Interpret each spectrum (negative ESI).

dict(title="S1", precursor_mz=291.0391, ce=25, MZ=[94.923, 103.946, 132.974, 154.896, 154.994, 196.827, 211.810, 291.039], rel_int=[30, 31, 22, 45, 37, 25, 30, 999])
Reads as inorganic or metal-containing ion. RT = 16.9 min

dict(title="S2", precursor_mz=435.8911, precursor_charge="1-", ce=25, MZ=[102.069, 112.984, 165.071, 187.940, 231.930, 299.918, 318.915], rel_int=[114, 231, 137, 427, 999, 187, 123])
Reads as inorganic or metal-containing ion. RT = 17.0 min

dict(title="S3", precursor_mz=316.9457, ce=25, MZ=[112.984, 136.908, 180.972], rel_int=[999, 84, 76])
Reads as inorganic or metal-containing ion. RT = 17.0 min

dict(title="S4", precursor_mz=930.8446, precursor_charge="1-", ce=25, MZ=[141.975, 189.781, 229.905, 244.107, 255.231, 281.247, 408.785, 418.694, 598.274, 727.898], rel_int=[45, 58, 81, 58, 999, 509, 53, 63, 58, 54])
Best ion formula, uncertain: C59H112NO6-. RT = 17.0 min

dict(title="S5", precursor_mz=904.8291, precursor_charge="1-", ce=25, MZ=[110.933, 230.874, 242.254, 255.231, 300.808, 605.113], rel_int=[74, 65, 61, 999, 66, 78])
Best ion formula, uncertain: C57H110NO6-. RT = 17.0 min

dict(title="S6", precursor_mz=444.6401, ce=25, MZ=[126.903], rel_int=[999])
Reads as inorganic or metal-containing ion. RT = 17.0 min

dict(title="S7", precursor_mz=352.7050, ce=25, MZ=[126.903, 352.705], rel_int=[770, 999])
Reads as inorganic or metal-containing ion. This scan alone may not settle the call. RT = 17.1 min

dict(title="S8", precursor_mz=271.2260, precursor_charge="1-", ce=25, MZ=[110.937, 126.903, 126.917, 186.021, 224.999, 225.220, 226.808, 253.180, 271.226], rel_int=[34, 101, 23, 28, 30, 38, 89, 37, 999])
Neutral losses: CH2O2 to 225.220. Best ion formula, uncertain: C16H31O3-. This scan alone may not settle the call. RT = 17.1 min

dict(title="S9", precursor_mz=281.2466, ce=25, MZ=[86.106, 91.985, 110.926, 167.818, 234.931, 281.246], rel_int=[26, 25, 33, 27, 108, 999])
Best ion formula, uncertain: C18H33O2-. RT = 17.1 min

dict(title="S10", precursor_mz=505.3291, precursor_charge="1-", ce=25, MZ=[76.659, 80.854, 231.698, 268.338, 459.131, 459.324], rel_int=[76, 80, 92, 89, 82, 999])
Best ion formula, uncertain: C33H45O4-. This scan alone may not settle the call. RT = 17.1 min

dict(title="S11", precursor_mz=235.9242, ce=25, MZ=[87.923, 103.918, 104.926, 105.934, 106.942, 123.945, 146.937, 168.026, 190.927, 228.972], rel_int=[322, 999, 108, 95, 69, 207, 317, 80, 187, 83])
Reads as inorganic or metal-containing ion. RT = 17.1 min

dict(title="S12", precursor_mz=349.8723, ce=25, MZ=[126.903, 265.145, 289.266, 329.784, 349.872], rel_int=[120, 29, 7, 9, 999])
Reads as inorganic or metal-containing ion. RT = 17.1 min

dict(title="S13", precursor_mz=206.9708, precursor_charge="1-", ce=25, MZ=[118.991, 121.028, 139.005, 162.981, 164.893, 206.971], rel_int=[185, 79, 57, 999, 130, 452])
Reads as inorganic or metal-containing ion. This scan alone may not settle the call. RT = 17.1 min

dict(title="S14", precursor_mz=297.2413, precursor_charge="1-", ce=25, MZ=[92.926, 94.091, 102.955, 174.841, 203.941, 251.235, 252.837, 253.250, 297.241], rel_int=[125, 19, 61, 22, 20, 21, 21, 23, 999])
Neutral losses: CH2O2 to 251.235. Best ion formula, uncertain: C18H33O3-. This scan alone may not settle the call. RT = 17.1 min

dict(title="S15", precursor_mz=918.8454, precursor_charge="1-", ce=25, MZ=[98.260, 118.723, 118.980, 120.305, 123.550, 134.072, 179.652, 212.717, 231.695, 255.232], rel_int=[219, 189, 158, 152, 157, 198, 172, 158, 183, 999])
Best ion formula, uncertain: C58H112NO6-. Some main peaks are unassigned, so the spectrum may be mixed. RT = 17.2 min

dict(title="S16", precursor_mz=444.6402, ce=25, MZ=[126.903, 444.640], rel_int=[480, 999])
Reads as inorganic or metal-containing ion. This scan alone may not settle the call. RT = 17.2 min

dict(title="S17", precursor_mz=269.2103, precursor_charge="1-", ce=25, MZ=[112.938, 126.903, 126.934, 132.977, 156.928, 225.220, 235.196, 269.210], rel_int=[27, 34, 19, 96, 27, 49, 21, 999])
Neutral losses: CO2 to 225.220. Best ion formula, uncertain: C16H29O3-. This scan alone may not settle the call. RT = 17.2 min

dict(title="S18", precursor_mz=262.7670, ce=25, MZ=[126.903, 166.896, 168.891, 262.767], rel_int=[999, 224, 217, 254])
Reads as inorganic or metal-containing ion. The spectrum may be mixed. RT = 17.2 min

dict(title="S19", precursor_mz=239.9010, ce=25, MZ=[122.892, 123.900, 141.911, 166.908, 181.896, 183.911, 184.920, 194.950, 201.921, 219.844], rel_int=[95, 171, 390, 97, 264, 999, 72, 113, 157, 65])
Reads as inorganic or metal-containing ion. RT = 17.2 min

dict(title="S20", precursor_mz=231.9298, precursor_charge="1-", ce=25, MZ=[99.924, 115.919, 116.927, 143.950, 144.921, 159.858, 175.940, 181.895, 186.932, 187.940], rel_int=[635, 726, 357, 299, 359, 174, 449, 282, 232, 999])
Reads as inorganic or metal-containing ion. RT = 17.2 min

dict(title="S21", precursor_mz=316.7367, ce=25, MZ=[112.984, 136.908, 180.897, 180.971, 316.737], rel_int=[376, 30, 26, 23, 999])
Reads as inorganic or metal-containing ion. The spectrum may be mixed. RT = 17.2 min

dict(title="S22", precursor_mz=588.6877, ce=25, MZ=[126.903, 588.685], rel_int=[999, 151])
Reads as inorganic or metal-containing ion. RT = 17.2 min

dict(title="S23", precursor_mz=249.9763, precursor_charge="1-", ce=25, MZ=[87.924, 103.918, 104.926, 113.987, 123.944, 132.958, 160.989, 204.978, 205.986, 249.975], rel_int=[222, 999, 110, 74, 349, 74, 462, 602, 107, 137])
Reads as inorganic or metal-containing ion. RT = 17.2 min

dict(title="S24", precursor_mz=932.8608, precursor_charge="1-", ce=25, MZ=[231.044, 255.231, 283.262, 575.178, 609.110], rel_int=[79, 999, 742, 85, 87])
Best ion formula, uncertain: C59H114NO6-. RT = 17.2 min

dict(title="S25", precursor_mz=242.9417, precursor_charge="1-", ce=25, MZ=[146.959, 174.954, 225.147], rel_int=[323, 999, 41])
Reads as inorganic or metal-containing ion. This scan alone may not settle the call. RT = 17.2 min

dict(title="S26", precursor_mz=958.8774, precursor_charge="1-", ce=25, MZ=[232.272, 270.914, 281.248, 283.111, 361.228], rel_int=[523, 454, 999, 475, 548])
Best ion formula, uncertain: C61H116NO6-. This scan alone may not settle the call. RT = 17.3 min

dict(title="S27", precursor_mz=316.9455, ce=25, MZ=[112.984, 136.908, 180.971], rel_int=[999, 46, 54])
Reads as inorganic or metal-containing ion. RT = 17.3 min

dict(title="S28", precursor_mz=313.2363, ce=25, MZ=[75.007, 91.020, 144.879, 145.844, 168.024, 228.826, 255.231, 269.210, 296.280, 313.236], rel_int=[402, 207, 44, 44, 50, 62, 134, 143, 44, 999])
Best ion formula, uncertain: C18H33O4-. This scan alone may not settle the call. RT = 17.3 min

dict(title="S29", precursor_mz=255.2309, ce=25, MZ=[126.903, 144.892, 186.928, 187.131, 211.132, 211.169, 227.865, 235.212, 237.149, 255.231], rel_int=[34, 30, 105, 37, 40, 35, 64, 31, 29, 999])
Best ion formula, uncertain: C16H31O2-. This scan alone may not settle the call. RT = 17.3 min

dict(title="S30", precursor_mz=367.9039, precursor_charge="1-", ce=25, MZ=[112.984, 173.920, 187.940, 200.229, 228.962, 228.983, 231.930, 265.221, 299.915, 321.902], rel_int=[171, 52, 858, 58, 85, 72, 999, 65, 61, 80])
Reads as inorganic or metal-containing ion. RT = 17.4 min

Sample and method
Species: Mus musculus
Mass spectrometer: Thermo Q Exactive Plus Orbitrap
Treatment: high-fat diet
Material: liver
Method: negative mode, reversed phase C18
Genotype: LBP overexpression knock-in (LBP KI/KI)
Time: 16 weeks
Dataset: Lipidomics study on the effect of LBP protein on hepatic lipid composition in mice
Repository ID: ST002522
